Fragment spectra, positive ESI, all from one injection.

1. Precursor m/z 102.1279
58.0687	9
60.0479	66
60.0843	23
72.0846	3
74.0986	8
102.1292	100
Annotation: Ion formula probably C6H16N+. Retention time: 255 s.

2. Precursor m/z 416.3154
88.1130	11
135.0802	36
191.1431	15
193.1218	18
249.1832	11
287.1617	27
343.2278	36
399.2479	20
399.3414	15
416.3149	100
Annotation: Low-mass fragments fit 88.1130 C5H14N+. No formula scored well. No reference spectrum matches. Retention time: 256 s.

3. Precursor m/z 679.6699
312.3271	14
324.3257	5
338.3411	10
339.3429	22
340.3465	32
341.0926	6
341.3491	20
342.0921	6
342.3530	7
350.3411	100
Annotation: Ion formula probably C43H87N2O3+. A better scan would help confirm this. Retention time: 262 s.
Fragment ions: 312.3271 C20H42NO+; 324.3257 C21H42NO+; 338.3411 C22H44NO+; 350.3411 C23H44NO+

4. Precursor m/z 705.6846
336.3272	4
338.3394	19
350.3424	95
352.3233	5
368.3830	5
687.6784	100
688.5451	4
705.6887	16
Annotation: Losses from the precursor: H2O to 687.6784. Tentative formulas, best first: C45H89N2O3+ (65% of fragment height). The first would be C45H88N2O3 as [M+H]+. If C45H89N2O3+: peaks explained: 687.6784 C45H87N2O2+, 352.3233 C22H42NO2+, 350.3424 C23H44NO+, 336.3272 C22H42NO+. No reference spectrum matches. Retention time: 265 s.

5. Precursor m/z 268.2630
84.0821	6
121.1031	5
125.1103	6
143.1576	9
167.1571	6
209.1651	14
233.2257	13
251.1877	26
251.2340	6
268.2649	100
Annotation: Ion formula probably C17H34NO+. Retention time: 265 s.

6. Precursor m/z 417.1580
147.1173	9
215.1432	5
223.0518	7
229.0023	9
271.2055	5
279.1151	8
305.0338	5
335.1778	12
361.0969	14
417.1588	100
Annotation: Likely CC(C)(C)c1ccc(OP2OCC3(COP(O)OC3)CO2)c(C(C)(C)C)c1 (C19H30O6P2, [M+H]+). Class: Benzene and substituted derivatives. Retention time: 271 s.
Fragment ions: 147.1173 C11H15+; 215.1432 C15H19O+; 223.0518 C11H12O3P+; 229.0023 C5H11O6P2+; 279.1151 C15H20O3P+; 305.0338 C11H15O6P2+; 335.1778 C19H28O3P+ (loss of H3O3P); 361.0969 C15H23O6P2+ (loss of C4H8); 417.1588 C19H31O6P2+ (precursor)
Chance of each structure for C19H30O6P2 [M+H]+: 0.79 CC(C)(C)c1ccc(OP2OCC3(COP(O)OC3)CO2)c(C(C)(C)C)c1; 0.21 something else

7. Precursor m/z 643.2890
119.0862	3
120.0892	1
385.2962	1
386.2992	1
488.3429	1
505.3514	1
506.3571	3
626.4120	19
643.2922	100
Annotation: Ion formula probably C33H50NaO7P2+. This ion alone may not settle the call. Retention time: 272 s.

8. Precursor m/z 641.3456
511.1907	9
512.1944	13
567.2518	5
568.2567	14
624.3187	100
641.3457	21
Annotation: Losses from the precursor: NH3 to 624.3187. No formula scored well. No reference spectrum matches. Retention time: 281 s.

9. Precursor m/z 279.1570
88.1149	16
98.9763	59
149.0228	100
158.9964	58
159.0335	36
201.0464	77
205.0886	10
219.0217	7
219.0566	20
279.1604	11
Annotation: Likely calcium adduct ion: CaC10H27N2O4+. Retention time: 291 s.

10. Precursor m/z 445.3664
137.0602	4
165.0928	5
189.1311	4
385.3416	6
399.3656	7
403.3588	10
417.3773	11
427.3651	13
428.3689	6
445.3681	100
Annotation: Ion formula probably C29H49O3+. The call may need more than this one scan. Retention time: 291 s.

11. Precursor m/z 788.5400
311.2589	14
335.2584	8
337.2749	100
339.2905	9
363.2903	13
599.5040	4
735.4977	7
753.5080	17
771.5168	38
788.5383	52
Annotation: Losses from the precursor: NH3 to 771.5168, H2O + NH3 to 753.5080. No formula scored well. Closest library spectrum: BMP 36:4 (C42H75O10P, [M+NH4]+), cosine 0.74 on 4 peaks; too weak to name it. Retention time: 293 s.

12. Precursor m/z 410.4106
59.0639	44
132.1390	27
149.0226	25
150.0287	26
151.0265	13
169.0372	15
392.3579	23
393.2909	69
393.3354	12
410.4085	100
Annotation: Low-mass fragments fit 132.1390 C7H18NO+. No formula scored well. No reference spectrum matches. Retention time: 297 s.

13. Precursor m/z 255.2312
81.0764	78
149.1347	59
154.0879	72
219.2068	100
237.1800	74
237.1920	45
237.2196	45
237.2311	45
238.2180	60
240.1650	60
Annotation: Ion formula probably C16H31O2+. Retention time: 298 s.

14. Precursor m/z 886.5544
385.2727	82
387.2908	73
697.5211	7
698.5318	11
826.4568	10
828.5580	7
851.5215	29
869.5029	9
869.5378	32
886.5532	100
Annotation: Losses from the precursor: H2O + NH3 to 851.5215. No formula scored well. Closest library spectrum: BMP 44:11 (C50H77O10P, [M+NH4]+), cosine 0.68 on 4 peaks; too weak to name it. Retention time: 300 s.

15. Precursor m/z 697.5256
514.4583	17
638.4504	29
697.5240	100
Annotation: C37H75N2NaO6P+; most likely C37H75N2O6P as [M+Na]+. No structure assigned. Class: Sphingolipids. Retention time: 302 s.
Fragment ions: 514.4583 C32H61NNaO2+; 638.4504 C34H66NNaO6P+ (loss of C3H9N); 697.5240 C37H75N2NaO6P+ (precursor)

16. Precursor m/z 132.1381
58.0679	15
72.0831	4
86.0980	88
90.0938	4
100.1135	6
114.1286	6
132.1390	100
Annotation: The ion is C7H18NO+. A better scan would help confirm this. Some main peaks are unassigned, so the spectrum may be mixed. Retention time: 304 s.

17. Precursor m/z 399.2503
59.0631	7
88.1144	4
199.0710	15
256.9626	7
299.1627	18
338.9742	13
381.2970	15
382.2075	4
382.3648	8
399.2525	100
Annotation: Tentatively Tri(butoxyethyl)phosphate, CCCCOCCOP(=O)(OCCOCCCC)OCCOCCCC or a related isomer (C18H39O7P, [M+H]+). Retention time: 304 s.

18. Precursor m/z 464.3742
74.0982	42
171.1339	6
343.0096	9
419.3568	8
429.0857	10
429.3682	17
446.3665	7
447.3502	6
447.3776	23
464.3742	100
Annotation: Losses from the precursor: NH3 to 447.3502, H2O to 446.3665. No formula scored well. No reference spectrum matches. Retention time: 304 s.

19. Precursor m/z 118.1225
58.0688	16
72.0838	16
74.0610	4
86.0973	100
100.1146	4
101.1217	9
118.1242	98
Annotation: Ion formula probably C6H16NO+. The call may need more than this one scan. Retention time: 306 s.
Fragment ions: 74.0610 C3H8NO+ (loss of C3H8); 86.0973 C5H12N+ (loss of CH4O)

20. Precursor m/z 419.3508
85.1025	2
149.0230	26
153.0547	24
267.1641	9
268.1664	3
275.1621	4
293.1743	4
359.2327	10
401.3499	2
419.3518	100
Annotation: C27H47O3+; most likely C27H46O3 as [M+H]+. No structure assigned. Retention time: 307 s.

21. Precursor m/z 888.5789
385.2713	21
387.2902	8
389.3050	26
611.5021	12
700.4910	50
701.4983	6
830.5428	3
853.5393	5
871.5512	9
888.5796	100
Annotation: Losses from the precursor: NH3 to 871.5512. No formula scored well. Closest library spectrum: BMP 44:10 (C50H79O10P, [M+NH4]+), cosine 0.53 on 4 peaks; too weak to name it. Retention time: 308 s.

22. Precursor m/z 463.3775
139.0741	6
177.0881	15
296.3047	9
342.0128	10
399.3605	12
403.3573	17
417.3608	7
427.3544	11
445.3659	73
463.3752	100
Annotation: Losses from the precursor: C2H4O2 to 403.3573. Tentative formulas, best first: C29H51O4+ (40% of fragment height). The first would be C29H50O4 as [M+H]+. If C29H51O4+: assigned ions: 445.3659 C29H49O3+, 403.3573 C27H47O2+, 399.3605 C28H47O+. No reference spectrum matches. Retention time: 317 s.

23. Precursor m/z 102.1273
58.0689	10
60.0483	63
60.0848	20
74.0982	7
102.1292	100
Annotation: Ion formula probably C6H16N+. Retention time: 319 s.

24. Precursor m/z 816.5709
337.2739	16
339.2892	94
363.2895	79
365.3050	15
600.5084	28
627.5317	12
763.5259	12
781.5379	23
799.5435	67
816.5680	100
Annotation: Losses from the precursor: NH3 to 799.5435, H2O + NH3 to 781.5379. No formula scored well. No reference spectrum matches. Retention time: 331 s.

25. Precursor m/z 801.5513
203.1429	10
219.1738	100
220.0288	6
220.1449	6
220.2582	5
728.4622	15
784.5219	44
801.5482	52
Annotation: [M+NH4]+ of C48H69N3O6; best candidate, uncertain: Irganox 3114, CC(C)(C)c1cc(Cn2c(=O)n(Cc3cc(C(C)(C)C)c(O)c(C(C)(C)C)c3)c(=O)n(Cc3cc(C(C)(C)C)c(O)c(C(C)(C)C)c3)c2=O)cc(C(C)(C)C)c1O. Class: Benzene and substituted derivatives. Retention time: 333 s.
Fragment ions: 203.1429 C14H19O+; 219.1738 C15H23O+; 220.1449 C12H18N3O+; 728.4622 C44H62N3O6+ (loss of C4H11N); 784.5219 C48H70N3O6+ (loss of NH3); 801.5482 C48H73N4O6+ (precursor)
Chance of each structure for C48H69N3O6 [M+NH4]+: 0.66 Irganox 3114, CC(C)(C)c1cc(Cn2c(=O)n(Cc3cc(C(C)(C)C)c(O)c(C(C)(C)C)c3)c(=O)n(Cc3cc(C(C)(C)C)c(O)c(C(C)(C)C)c3)c2=O)cc(C(C)(C)C)c1O; 0.34 something else

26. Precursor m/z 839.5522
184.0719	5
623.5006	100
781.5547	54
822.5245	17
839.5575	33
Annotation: Ion formula probably C45H80N2O10P+. This ion alone may not settle the call. Retention time: 333 s.
Fragment ions: 822.5245 C45H77NO10P+ (loss of NH3); 839.5575 C45H80N2O10P+ (precursor)

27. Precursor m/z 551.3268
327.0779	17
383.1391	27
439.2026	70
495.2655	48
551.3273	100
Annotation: [M+H]+ of C34H47O4P; best candidate, uncertain: bis(2,4-ditert-butylphenyl) phenyl phosphate, CC(C)(C)c1ccc(OP(=O)(Oc2ccccc2)Oc2ccc(C(C)(C)C)cc2C(C)(C)C)c(C(C)(C)C)c1. Class: Organic phosphoric acids and derivatives. Retention time: 334 s.
Fragment ions: 327.0779 C18H16O4P+; 383.1391 C22H24O4P+; 439.2026 C26H32O4P+; 495.2655 C30H40O4P+ (loss of C4H8); 551.3273 C34H48O4P+ (precursor)
Chance of each structure for C34H47O4P [M+H]+: 0.55 bis(2,4-ditert-butylphenyl) phenyl phosphate, CC(C)(C)c1ccc(OP(=O)(Oc2ccccc2)Oc2ccc(C(C)(C)C)cc2C(C)(C)C)c(C(C)(C)C)c1; 0.45 something else

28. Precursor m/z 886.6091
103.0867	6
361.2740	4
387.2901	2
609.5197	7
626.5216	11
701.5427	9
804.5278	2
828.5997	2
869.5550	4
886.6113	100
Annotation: Low-mass fragments fit 103.0867 C4H11N2O+. No formula scored well. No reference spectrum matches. Retention time: 336 s.

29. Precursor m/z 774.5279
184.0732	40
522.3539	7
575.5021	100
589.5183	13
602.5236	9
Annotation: Tentatively the lipid PS 35:2 (C41H76NO10P, [M+H]+). Retention time: 337 s.
Fragment ions: 184.0732 C5H15NO4P+; 522.3539 C26H53NO7P+; 575.5021 C37H67O4+; 589.5183 C38H69O4+

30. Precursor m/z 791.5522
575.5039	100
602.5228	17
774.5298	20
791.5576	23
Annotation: Ion formula probably C41H80N2O10P+. This ion alone may not settle the call. Retention time: 340 s.
Fragment ions: 774.5298 C41H77NO10P+ (loss of NH3); 791.5576 C41H80N2O10P+ (precursor)

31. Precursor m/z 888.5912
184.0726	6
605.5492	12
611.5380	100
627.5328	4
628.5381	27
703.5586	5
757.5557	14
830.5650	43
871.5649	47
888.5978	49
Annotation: C47H87NO12P+; most likely C47H83O12P as [M+NH4]+. No structure assigned. Class: Glycerophospholipids. Retention time: 344 s.
Fragment ions: 184.0726 C5H15NO4P+; 605.5492 C39H73O4+; 611.5380 C41H71O3+; 627.5328 C41H71O4+; 830.5650 C45H83O11P+•; 871.5649 C47H84O12P+ (loss of NH3); 888.5978 C47H87NO12P+ (precursor)

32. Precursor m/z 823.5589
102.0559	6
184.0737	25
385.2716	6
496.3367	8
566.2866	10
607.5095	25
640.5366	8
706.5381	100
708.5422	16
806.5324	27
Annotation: Losses from the precursor: NH3 to 806.5324. Low-mass fragments fit 102.0559 C4H8NO2+. No formula scored well. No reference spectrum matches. Retention time: 351 s.

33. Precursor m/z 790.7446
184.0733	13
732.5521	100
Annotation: Ion formula probably C54H96NO2+. Some main peaks are unassigned, so the spectrum may be mixed. Retention time: 358 s.

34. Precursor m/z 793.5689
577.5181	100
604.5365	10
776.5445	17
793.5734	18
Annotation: Ion formula probably C41H82N2O10P+. This ion alone may not settle the call. Retention time: 366 s.
Fragment ions: 776.5445 C41H79NO10P+ (loss of NH3); 793.5734 C41H82N2O10P+ (precursor)

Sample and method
Run type: pooled QC
Project: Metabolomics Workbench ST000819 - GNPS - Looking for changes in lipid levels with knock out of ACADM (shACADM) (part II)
Tags: Metabolomics Workbench, ST000819, MS analysis
